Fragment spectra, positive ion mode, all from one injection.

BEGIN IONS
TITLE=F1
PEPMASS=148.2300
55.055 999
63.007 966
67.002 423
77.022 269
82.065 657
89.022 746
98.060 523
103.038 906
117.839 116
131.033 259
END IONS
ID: Not annotated. tR 1.2 min. CE 30.

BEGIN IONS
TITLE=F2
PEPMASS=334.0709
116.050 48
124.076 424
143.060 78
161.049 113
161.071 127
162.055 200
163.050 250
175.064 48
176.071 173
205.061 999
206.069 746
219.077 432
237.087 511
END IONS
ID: Tentative formulas, best first: C11H16N3O7S+, score 0.81. Top candidate: [M+H]+ of C11H15N3O7S. If C11H16N3O7S+: assigned ions: 237.087 C11H13N2O4+, 205.061 C10H9N2O3+, 176.071 C10H10NO2+, 163.050 C8H7N2O2+, 162.055 C9H8NO2+, 161.071 C9H9N2O+, 143.060 C9H7N2+, 124.076 C7H10NO+, 116.050 C8H6N+. tR 1.3 min. CE 30.

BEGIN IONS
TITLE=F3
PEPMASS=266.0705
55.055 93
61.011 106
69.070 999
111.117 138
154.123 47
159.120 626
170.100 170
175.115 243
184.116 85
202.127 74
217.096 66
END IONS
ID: Small ions: 111.117 C8H15+, 69.070 C5H9+, 55.055 C4H7+. tR 1.3 min. CE 30.

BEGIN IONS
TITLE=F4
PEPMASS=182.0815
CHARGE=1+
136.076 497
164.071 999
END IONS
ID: Ion C9H12NO3+, likely [M+H]+ of C9H11NO3; structure open. Estimated probability 0.87. tR 1.4 min. CE 30.
Peaks: 164.071 C9H10NO2+ (H2O lost); 136.076 C8H10NO+ (CH2O2 lost)
Chance of each structure for C9H11NO3 [M+H]+: Tyrosine, NC(Cc1ccc(O)cc1)C(=O)O: 13%; something else: 87%

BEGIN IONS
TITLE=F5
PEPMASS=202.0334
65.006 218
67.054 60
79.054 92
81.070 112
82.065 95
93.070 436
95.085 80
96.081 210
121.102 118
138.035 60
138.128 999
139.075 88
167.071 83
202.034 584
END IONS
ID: Ion formula C6H13NNaOS2+; adduct and structure open. Another ion of the same compound would help confirm this. The spectrum may be mixed. tR 1.4 min. CE 30.

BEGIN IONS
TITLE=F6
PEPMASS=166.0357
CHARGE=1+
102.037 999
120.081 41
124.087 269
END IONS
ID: Ion formula probably C5H12NOS2+. Estimated probability 0.57. tR 1.5 min. CE 30.
Peaks: 102.037 C4H8NS+ (CH4OS lost)
Chance of each structure for C5H11NOS2 [M+H]+: 4-methylsulfinylbutanethioamide, CS(=O)CCCC(N)=S: 19%; N-[3-[(R)-methylsulfinyl]propyl]methanethioamide, CS(=O)CCCNC=S: 4%; CCCNC(=S)[S+](C)[O-] (in silico): 3%; something else: 74%

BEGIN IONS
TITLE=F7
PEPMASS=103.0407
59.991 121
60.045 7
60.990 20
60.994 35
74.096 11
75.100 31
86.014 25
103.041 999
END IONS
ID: Ion C4H8NS+, likely [M+H]+ of C4H7NS; structure open. What was isolated is the M+1 isotope of that ion. Estimated probability 0.87. tR 1.5 min. CE 30.

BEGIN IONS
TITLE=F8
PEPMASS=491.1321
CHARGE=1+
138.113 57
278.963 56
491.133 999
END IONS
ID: Ion formula C22H28KO10+; adduct and structure open. Another ion of the same compound would help confirm this. tR 1.6 min. CE 30.

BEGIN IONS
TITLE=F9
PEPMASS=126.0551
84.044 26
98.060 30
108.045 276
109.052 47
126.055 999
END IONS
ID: Ion C6H8NO2+, likely [M+H]+ of C6H7NO2; structure open. Estimated probability 0.81. tR 1.6 min. CE 30.
Peaks: 126.055 precursor; 109.052 C6H7NO+•; 108.045 C6H6NO+ (H2O lost); 98.060 C5H8NO+ (CO lost); 84.044 C4H6NO+ (C2H2O lost)

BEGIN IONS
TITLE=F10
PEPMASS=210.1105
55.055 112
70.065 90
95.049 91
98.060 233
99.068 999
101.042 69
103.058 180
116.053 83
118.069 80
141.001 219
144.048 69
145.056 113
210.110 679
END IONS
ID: Ion formula probably C9H17NNaO3+. Another ion of the same compound would help confirm this. Estimated probability 0.88. The spectrum may be mixed. tR 1.7 min. CE 30.
Peaks: 210.110 precursor; 98.060 C5H8NO+ (C4H9NaO2 lost); 95.049 C6H7O+ (C3H10NNaO2 lost); 70.065 C4H8N+ (C5H9NaO3 lost); 55.055 C4H7+ (C5H10NNaO3 lost)

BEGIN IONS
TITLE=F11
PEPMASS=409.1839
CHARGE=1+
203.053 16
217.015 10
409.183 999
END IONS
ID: Ion C19H30NaO8+, likely [M+Na]+ of C19H30O8; structure open. Another ion of the same compound would help confirm this. Estimated probability 0.78. tR 2.0 min. CE 30.
Peaks: 409.183 precursor; 203.053 C6H12NaO6+

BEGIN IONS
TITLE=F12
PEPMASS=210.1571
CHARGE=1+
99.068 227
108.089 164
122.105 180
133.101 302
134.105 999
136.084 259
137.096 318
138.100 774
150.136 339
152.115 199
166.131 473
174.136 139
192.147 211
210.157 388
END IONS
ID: Ion formula C13H21O2+; adduct and structure open. What was isolated is the M+1 isotope of that ion. tR 2.0 min. CE 30.

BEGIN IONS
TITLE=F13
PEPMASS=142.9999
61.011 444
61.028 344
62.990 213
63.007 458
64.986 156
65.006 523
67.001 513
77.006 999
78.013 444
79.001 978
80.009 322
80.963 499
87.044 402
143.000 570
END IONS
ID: Small ions: 61.028 C2H5O2+. tR 2.1 min. CE 30.

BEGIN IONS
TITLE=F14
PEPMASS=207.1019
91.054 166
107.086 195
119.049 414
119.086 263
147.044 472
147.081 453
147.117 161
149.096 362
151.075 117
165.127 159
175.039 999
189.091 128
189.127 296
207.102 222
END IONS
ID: Ion formula C12H15O3+; adduct and structure open. May be an in-source fragment. Estimated probability 0.99. The spectrum may be mixed. tR 2.2 min. CE 30.
Peaks: 207.102 precursor; 189.091 C12H13O2+ (H2O lost); 151.075 C9H11O2+ (C3H4O lost); 149.096 C10H13O+ (C2H2O2 lost); 147.081 C10H11O+ (C2H4O2 lost); 147.044 C9H7O2+ (C3H8O lost); 119.086 C9H11+ (C3H4O3 lost); 119.049 C8H7O+ (C4H8O2 lost); 107.086 C8H11+ (C4H4O3 lost); 91.054 C7H7+ (C5H8O3 lost)

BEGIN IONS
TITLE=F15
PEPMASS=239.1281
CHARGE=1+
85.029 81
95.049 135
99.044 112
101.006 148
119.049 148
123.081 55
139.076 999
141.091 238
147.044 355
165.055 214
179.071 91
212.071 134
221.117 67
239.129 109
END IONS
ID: Ion C13H19O4+, likely [M+H]+ of C13H18O4; structure open. Estimated probability 0.87. tR 2.2 min. CE 30.
Peaks: 239.129 precursor; 221.117 C13H17O3+ (H2O lost); 179.071 C10H11O3+ (C3H8O lost); 165.055 C9H9O3+ (C4H10O lost); 141.091 C8H13O2+ (C5H6O2 lost); 139.076 C8H11O2+ (C5H8O2 lost); 123.081 C8H11O+ (C5H8O3 lost); 119.049 C8H7O+ (C5H12O3 lost); 99.044 C5H7O2+ (C8H12O2 lost); 95.049 C6H7O+ (C7H12O3 lost); 85.029 C4H5O2+ (C9H14O2 lost)

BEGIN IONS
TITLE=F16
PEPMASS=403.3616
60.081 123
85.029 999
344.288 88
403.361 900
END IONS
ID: Ion formula C23H48NO4+; adduct and structure open. What was isolated is the M+1 isotope of that ion. Estimated probability 0.97. tR 2.2 min. CE 30.

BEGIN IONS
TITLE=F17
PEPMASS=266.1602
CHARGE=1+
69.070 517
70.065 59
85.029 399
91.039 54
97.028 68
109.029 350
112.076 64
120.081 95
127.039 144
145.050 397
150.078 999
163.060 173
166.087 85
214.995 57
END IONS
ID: Ion C11H24NO6+, likely [M+NH4]+ of C11H20O6; structure open. Estimated probability 0.96. tR 2.3 min. CE 30.
Peaks: 166.087 C9H12NO2+ (C2H12O4 lost); 163.060 C6H11O5+ (C5H13NO lost); 145.050 C6H9O4+ (C5H15NO2 lost); 127.039 C6H7O3+ (C5H17NO3 lost); 109.029 C6H5O2+ (C5H19NO4 lost); 97.028 C5H5O2+ (C6H19NO4 lost); 91.039 C3H7O3+ (C8H17NO3 lost); 85.029 C4H5O2+ (C7H19NO4 lost); 69.070 C5H9+ (C6H15NO6 lost)
Chance of each structure for C11H20O6 [M+NH4]+: CC(C)=CCOC1OC(CO)C(O)C(O)C1O: 6%; 2-Methyl-2-buten-1-ol O-Glucopyranoside, CC=C(C)COC1OC(CO)C(O)C(O)C1O: 6%; Crenulatin, C=CC(C)(C)OC1OC(CO)C(O)C(O)C1O: 3%; something else: 85%

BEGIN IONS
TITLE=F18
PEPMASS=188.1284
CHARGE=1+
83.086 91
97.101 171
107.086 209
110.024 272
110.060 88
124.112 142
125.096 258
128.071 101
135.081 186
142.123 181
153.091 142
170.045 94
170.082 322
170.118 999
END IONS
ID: Ion C9H18NO3+, likely [M+H]+ of C9H17NO3; structure open. Estimated probability 0.89. tR 2.3 min. CE 30.
Peaks: 170.118 C9H16NO2+ (H2O lost); 153.091 C9H13O2+ (H2O + NH3 lost); 142.123 C8H16NO+ (CH2O2 lost); 135.081 C9H11O+ (2 H2O + NH3 lost); 128.071 C6H10NO2+ (C3H8O lost); 125.096 C8H13O+ (CH5NO2 lost); 124.112 C8H14N+ (CH2O2 + H2O lost); 110.060 C6H8NO+ (C3H10O2 lost); 107.086 C8H11+ (CH7NO3 lost); 97.101 C7H13+ (C2H5NO3 lost); 83.086 C6H11+ (C3H7NO3 lost)

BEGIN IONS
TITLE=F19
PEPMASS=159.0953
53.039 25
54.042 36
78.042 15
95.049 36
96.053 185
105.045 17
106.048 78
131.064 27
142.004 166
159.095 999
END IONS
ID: Precursor loses C2H4 to 131.064. Small ions: 53.039 C4H5+. tR 2.3 min. CE 30.

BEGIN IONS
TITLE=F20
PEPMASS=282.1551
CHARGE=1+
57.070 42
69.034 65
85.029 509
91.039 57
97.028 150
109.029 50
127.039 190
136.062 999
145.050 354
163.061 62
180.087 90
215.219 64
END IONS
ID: Ion C11H24NO7+, likely [M+NH4]+ of C11H20O7; structure open. Estimated probability 0.95. tR 2.3 min. CE 30.
Peaks: 180.087 C6H14NO5+ (C5H10O2 lost); 163.061 C6H11O5+ (C5H13NO2 lost); 145.050 C6H9O4+ (C5H15NO3 lost); 127.039 C6H7O3+ (C5H17NO4 lost); 109.029 C6H5O2+ (C5H19NO5 lost); 97.028 C5H5O2+ (C6H19NO5 lost); 91.039 C3H7O3+ (C8H17NO4 lost); 85.029 C4H5O2+ (C7H19NO5 lost); 69.034 C4H5O+; 57.070 C4H9+

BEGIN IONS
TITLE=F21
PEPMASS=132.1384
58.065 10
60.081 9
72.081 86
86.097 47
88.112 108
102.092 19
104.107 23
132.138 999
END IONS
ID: Tentatively diethyl-(2-hydroxyethyl)-methylazanium, CC[N+](C)(CC)CCO (C7H18NO, [M]+). Class: Organonitrogen compounds. Estimated probability 0.68. tR 2.8 min. CE 30.
Peaks: 132.138 precursor; 104.107 C5H14NO+ (C2H4 lost); 102.092 C5H12NO+ (C2H6 lost); 88.112 C5H14N+ (C2H4O lost); 86.097 C5H12N+ (C2H6O lost); 72.081 C4H10N+ (C3H8O lost); 60.081 C3H10N+ (C4H8O lost); 58.065 C3H8N+ (C4H10O lost)
Chance of each structure for C7H18NO [M]+: diethyl-(2-hydroxyethyl)-methylazanium, CC[N+](C)(CC)CCO: 68%; something else: 32%

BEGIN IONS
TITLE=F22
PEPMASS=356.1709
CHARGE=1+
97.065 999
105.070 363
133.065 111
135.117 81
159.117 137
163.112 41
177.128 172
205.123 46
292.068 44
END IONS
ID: Ion formula probably C17H26NO7+. Estimated probability 0.85. tR 2.9 min. CE 30.
Peaks: 205.123 C13H17O2+ (C4H9NO5 lost); 177.128 C12H17O+ (C5H9NO6 lost); 163.112 C11H15O+ (C6H11NO6 lost); 159.117 C12H15+ (C5H11NO7 lost); 135.117 C10H15+; 133.065 C9H9O+; 105.070 C8H9+; 97.065 C6H9O+

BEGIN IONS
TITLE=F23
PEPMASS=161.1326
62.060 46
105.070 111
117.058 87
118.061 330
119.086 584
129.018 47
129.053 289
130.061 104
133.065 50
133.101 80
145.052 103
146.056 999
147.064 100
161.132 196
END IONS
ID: Ion formula probably C12H17+. The spectrum may be mixed. tR 3.0 min. CE 30.

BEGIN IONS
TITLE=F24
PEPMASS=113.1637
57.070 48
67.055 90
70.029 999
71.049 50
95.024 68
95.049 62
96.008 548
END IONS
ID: No annotation. tR 3.0 min. CE 30.

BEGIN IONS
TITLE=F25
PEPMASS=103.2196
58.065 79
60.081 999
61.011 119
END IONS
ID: Unknown. The spectrum may be mixed. tR 3.1 min. CE 30.

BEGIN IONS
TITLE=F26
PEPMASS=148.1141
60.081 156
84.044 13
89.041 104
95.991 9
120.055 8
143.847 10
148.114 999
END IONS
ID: Precursor loses C3H9N to 89.041. Small ions: 60.081 C3H10N+. tR 3.1 min. CE 30.

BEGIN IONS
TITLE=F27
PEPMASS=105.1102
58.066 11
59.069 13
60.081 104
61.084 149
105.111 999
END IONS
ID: Ion formula C5H14NO+; adduct and structure open. What was isolated is the M+1 isotope of that ion. tR 3.1 min. CE 30.

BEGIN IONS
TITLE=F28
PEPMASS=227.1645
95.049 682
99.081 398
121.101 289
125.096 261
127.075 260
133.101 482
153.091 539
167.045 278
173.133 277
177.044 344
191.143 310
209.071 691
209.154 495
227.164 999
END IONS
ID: Ion C13H23O3+, likely [M+H]+ of C13H22O3; structure open. Estimated probability 0.87. tR 3.1 min. CE 30.
Peaks: 227.164 precursor; 209.154 C13H21O2+ (H2O lost); 191.143 C13H19O+ (2 H2O lost); 173.133 C13H17+ (3 H2O lost); 153.091 C9H13O2+ (C4H10O lost); 133.101 C10H13+ (C3H10O3 lost); 127.075 C7H11O2+ (C6H12O lost); 125.096 C8H13O+ (C5H10O2 lost); 121.101 C9H13+ (C4H10O3 lost); 99.081 C6H11O+ (C7H12O2 lost); 95.049 C6H7O+ (C7H16O2 lost)

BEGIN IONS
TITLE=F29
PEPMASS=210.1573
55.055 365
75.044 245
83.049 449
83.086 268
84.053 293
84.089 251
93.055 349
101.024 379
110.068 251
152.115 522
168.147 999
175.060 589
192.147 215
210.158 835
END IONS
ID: Ion formula C13H21O2+; adduct and structure open. What was isolated is the M+1 isotope of that ion. tR 3.2 min. CE 30.

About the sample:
Species: Arabidopsis thaliana
Mass spectrometer: Thermo Q Exactive HF hybrid Orbitrap
Sample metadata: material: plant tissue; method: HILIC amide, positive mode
Dataset: Arabidopsis Nit1 knockout metabolomics
